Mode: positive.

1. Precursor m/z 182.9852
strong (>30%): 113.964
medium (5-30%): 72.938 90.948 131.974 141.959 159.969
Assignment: Reads as inorganic or metal-containing ion. Observed at 140 s.

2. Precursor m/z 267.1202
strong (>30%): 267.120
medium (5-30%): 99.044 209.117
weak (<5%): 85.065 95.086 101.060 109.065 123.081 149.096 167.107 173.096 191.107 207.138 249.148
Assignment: Ion C12H20NaO5+, likely [M+Na]+ of C12H20O5; structure open. Observed at 140 s.
Annotated peaks: 267.120 precursor; 209.117 C12H17O3+ (loss of H3NaO2); 191.107 C12H15O2+ (loss of H5NaO3); 173.096 C12H13O+ (loss of H7NaO4); 167.107 C10H15O2+; 149.096 C10H13O+; 123.081 C8H11O+; 109.065 C7H9O+; 101.060 C5H9O2+; 99.044 C5H7O2+; 95.086 C7H11+; 85.065 C5H9O+

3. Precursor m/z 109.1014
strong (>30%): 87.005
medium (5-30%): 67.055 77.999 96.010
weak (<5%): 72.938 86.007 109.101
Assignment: The ion is C8H13+. A better scan would help confirm this. Much of the strong signal is not assigned to this ion. Observed at 143 s.

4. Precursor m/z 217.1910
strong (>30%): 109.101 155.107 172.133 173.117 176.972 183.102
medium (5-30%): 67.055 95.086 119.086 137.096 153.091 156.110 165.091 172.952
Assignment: Tentative composition C11H25N2O2+. Another ion of the same compound would help confirm this. Much of the strong signal is not assigned to this ion. Observed at 147 s.

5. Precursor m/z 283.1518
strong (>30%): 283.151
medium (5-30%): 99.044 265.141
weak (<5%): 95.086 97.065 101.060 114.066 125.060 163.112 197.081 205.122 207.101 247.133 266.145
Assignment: Ion C13H24NaO5+, likely [M+Na]+ of C13H24O5; structure open. A better scan would help confirm this. Observed at 147 s.
Annotated peaks: 283.151 precursor; 265.141 C13H22NaO4+ (loss of H2O); 205.122 C13H17O2+ (loss of H7NaO3); 163.112 C11H15O+; 125.060 C7H9O2+; 101.060 C5H9O2+; 99.044 C5H7O2+; 97.065 C6H9O+; 95.086 C7H11+

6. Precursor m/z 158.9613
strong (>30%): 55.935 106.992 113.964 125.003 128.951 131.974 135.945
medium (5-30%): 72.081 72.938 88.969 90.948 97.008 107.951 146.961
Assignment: Reads as inorganic or metal-containing ion. Observed at 149 s.

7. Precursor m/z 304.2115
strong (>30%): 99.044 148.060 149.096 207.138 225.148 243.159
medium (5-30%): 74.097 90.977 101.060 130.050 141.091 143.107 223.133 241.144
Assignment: Tentative composition C15H30NO5+. Observed at 151 s.
Annotated peaks: 243.159 C13H23O4+ (loss of C2H7NO); 241.144 C13H21O4+ (loss of C2H9NO); 225.148 C13H21O3+ (loss of C2H9NO2); 223.133 C13H19O3+ (loss of C2H11NO2); 207.138 C13H19O2+ (loss of C2H11NO3); 149.096 C10H13O+; 143.107 C8H15O2+; 141.091 C8H13O2+; 101.060 C5H9O2+; 99.044 C5H7O2+

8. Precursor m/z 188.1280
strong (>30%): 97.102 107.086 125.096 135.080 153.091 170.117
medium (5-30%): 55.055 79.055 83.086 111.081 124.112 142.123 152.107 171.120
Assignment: Tentatively 9-amino-9-oxononanoic acid, NC(=O)CCCCCCCC(=O)O (C9H17NO3, [M+H]+). Likely class: Fatty Acyls. Observed at 152 s.
Possible structures for C9H17NO3 [M+H]+ (probability): 0.51 9-amino-9-oxononanoic acid, NC(=O)CCCCCCCC(=O)O; 0.07 8-amino-7-oxononanoic acid, CC(N)C(=O)CCCCCC(=O)O; 0.05 8-amino-2-methyl-8-oxooctanoic acid, CC(CCCCCC(N)=O)C(=O)O; 0.37 other
Annotated peaks: 170.117 C9H16NO2+ (loss of H2O); 153.091 C9H13O2+ (loss of H2O + NH3); 152.107 C9H14NO+ (loss of 2 H2O); 142.123 C8H16NO+ (loss of CH2O2); 135.080 C9H11O+ (loss of 2 H2O + NH3); 125.096 C8H13O+ (loss of CH5NO2); 124.112 C8H14N+ (loss of CH2O2 + H2O); 111.081 C7H11O+ (loss of C2H7NO2); 107.086 C8H11+ (loss of CH7NO3); 97.102 C7H13+ (loss of C2H5NO3); 83.086 C6H11+; 79.055 C6H7+; 55.055 C4H7+

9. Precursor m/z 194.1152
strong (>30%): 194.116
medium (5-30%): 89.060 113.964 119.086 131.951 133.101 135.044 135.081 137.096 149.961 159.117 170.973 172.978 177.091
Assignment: Low-mass fragments fit 89.060 C4H9O2+. Observed at 159 s.

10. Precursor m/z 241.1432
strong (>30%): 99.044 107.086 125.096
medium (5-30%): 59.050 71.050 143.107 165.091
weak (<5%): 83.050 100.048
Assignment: Ion C13H21O4+, likely [M+H]+ of C13H20O4; structure open. Observed at 163 s.
Possible structures for C13H20O4 [M+H]+ (probability): 0.13 6,6-dimethylundecane-2,5,7,10-tetrone, CC(=O)CCC(=O)C(C)(C)C(=O)CCC(C)=O (in silico); 0.08 tridecane-2,5,9,12-tetrone, CC(=O)CCC(=O)CCCC(=O)CCC(C)=O; 0.03 CC12CCC3(OO1)C(C)(C)CCC(=O)C3(C)O2; 0.76 other
Annotated peaks: 165.091 C10H13O2+ (loss of C3H8O2); 143.107 C8H15O2+ (loss of C5H6O2); 125.096 C8H13O+; 107.086 C8H11+; 99.044 C5H7O2+; 83.050 C5H7O+; 71.050 C4H7O+; 59.050 C3H7O+

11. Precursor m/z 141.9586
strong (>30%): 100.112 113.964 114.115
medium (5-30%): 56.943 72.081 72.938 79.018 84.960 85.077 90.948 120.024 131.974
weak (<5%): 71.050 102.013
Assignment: Reads as inorganic or metal-containing ion. Observed at 163 s.

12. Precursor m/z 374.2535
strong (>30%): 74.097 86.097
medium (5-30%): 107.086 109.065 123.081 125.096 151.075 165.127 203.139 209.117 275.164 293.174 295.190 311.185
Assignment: The ion is C19H36NO6+. A better scan would help confirm this. Observed at 165 s.
Annotated peaks: 311.185 C17H27O5+ (loss of C2H9NO); 295.190 C17H27O4+ (loss of C2H9NO2); 293.174 C17H25O4+ (loss of C2H11NO2); 275.164 C17H23O3+ (loss of C2H13NO3); 165.127 C11H17O+; 151.075 C9H11O2+; 125.096 C8H13O+; 123.081 C8H11O+; 109.065 C7H9O+; 107.086 C8H11+; 86.097 C5H12N+; 74.097 C4H12N+

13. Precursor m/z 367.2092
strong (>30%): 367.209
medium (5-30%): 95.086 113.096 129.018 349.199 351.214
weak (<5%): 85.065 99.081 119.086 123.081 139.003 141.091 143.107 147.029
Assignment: Tentative composition C18H32NaO6+. A better scan would help confirm this. Observed at 168 s.
Annotated peaks: 367.209 precursor; 349.199 C18H30NaO5+ (loss of H2O); 147.029 C5H7O5+; 143.107 C8H15O2+; 141.091 C8H13O2+; 129.018 C5H5O4+; 123.081 C8H11O+; 119.086 C9H11+; 113.096 C7H13O+; 99.081 C6H11O+; 95.086 C7H11+; 85.065 C5H9O+

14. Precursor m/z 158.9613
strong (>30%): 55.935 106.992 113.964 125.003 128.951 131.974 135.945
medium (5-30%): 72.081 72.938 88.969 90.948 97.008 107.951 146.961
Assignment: Reads as inorganic or metal-containing ion. Observed at 168 s.

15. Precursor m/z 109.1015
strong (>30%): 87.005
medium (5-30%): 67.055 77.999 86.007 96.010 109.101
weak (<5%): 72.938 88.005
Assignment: The ion is C8H13+. A better scan would help confirm this. Much of the strong signal is not assigned to this ion. Observed at 169 s.

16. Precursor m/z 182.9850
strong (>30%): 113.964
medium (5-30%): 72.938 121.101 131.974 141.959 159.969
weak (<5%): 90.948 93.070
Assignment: Reads as inorganic or metal-containing ion. Observed at 171 s.

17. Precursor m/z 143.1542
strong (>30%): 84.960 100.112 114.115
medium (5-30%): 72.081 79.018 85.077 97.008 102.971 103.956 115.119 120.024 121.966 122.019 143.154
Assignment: Ion C8H19N2+, likely [M+H]+ of C8H18N2; structure open. Observed at 174 s.
Annotated peaks: 143.154 precursor; 100.112 C6H14N+ (loss of C2H5N); 85.077 C4H9N2+ (loss of C4H10); 72.081 C4H10N+ (loss of C4H9N)

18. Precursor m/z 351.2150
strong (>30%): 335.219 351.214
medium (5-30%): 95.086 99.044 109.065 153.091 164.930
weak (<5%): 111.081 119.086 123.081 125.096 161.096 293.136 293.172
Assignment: Low-mass fragments fit 125.096 C8H13O+, 123.081 C8H11O+, 119.086 C9H11+, 111.081 C7H11O+, 109.065 C7H9O+, 99.044 C5H7O2+, 95.086 C7H11+. Observed at 184 s.

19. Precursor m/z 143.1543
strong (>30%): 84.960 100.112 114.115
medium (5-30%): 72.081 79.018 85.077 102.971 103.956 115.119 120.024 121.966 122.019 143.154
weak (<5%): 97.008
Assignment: Ion C8H19N2+, likely [M+H]+ of C8H18N2; structure open. Observed at 185 s.
Annotated peaks: 143.154 precursor; 100.112 C6H14N+ (loss of C2H5N); 85.077 C4H9N2+ (loss of C4H10); 72.081 C4H10N+ (loss of C4H9N)

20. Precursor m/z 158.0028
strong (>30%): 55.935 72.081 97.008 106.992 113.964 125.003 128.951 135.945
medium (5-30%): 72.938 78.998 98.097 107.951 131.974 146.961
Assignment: Probably not a sample metabolite as such: iron adduct ion, FeC5H10O2+. A better scan would help confirm this. Observed at 190 s.

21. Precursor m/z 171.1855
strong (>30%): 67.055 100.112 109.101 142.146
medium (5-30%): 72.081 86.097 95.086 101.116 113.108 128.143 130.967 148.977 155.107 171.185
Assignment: Ion C10H23N2+, likely [M+H]+ of C10H22N2; structure open. Observed at 191 s.
Annotated peaks: 171.185 precursor; 128.143 C8H18N+ (loss of C2H5N); 113.108 C6H13N2+ (loss of C4H10); 100.112 C6H14N+ (loss of C4H9N); 86.097 C5H12N+ (loss of C5H11N); 72.081 C4H10N+ (loss of C6H13N); 67.055 C5H7+

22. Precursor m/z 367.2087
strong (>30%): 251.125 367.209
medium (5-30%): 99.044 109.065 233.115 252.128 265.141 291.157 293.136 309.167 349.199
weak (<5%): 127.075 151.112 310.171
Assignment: Ion C18H32NaO6+, likely [M+Na]+ of C18H32O6; structure open. Observed at 193 s.
Annotated peaks: 367.209 precursor; 349.199 C18H30NaO5+ (loss of H2O); 309.167 C15H26NaO5+ (loss of C3H6O); 293.136 C14H22NaO5+ (loss of C4H10O); 291.157 C15H24NaO4+ (loss of C3H8O2); 265.141 C13H22NaO4+; 251.125 C12H20NaO4+; 233.115 C12H18NaO3+; 151.112 C10H15O+; 127.075 C7H11O2+; 109.065 C7H9O+; 99.044 C5H7O2+

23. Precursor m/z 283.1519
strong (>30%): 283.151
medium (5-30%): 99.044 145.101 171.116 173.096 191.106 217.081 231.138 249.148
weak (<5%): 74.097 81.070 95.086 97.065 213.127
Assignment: Low-mass fragments fit 145.101 C11H13+, 99.044 C5H7O2+, 97.065 C6H9O+, 95.086 C7H11+, 81.070 C6H9+. Observed at 193 s.

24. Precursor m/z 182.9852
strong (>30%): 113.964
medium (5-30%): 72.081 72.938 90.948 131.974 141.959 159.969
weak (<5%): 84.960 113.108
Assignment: Reads as inorganic or metal-containing ion. Observed at 195 s.

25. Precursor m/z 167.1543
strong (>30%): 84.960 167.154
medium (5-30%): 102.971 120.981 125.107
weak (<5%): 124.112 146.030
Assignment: Tentative composition C10H19N2+. The call may need more than this one scan. Much of the strong signal is not assigned to this ion. Observed at 196 s.

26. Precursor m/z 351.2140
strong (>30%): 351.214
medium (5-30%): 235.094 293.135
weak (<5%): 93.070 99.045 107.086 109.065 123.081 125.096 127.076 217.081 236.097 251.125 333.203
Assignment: Tentative composition C18H32NaO5+. Observed at 197 s.
Annotated peaks: 351.214 precursor; 333.203 C18H30NaO4+ (loss of H2O); 251.125 C12H20NaO4+; 235.094 C11H16NaO4+; 127.076 C7H11O2+; 125.096 C8H13O+; 123.081 C8H11O+; 109.065 C7H9O+; 107.086 C8H11+; 99.045 C5H7O2+; 93.070 C7H9+

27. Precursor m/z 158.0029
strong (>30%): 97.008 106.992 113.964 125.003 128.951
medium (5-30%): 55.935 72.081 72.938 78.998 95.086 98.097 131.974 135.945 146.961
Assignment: Not annotated. Observed at 201 s.

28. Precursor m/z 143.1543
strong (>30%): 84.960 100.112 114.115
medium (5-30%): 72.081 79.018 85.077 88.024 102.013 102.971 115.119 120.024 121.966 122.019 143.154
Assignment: Ion C8H19N2+, likely [M+H]+ of C8H18N2; structure open. Observed at 207 s.
Annotated peaks: 143.154 precursor; 100.112 C6H14N+ (loss of C2H5N); 85.077 C4H9N2+ (loss of C4H10); 72.081 C4H10N+ (loss of C4H9N)

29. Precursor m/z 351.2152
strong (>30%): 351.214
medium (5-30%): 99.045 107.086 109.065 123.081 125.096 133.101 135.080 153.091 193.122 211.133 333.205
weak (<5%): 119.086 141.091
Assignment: Precursor loses H2O to 333.205. Low-mass fragments fit 141.091 C8H13O2+, 135.080 C9H11O+, 133.101 C10H13+, 125.096 C8H13O+, 123.081 C8H11O+, 119.086 C9H11+, 109.065 C7H9O+, 107.086 C8H11+, 99.045 C5H7O2+. Observed at 208 s.

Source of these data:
Organism or sample type: Homo sapiens
Mass spectrometer: Q Exactive
Study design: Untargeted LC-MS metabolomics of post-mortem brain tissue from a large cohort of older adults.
Material: brain tissue
Data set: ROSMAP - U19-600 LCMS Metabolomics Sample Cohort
Keywords: brain
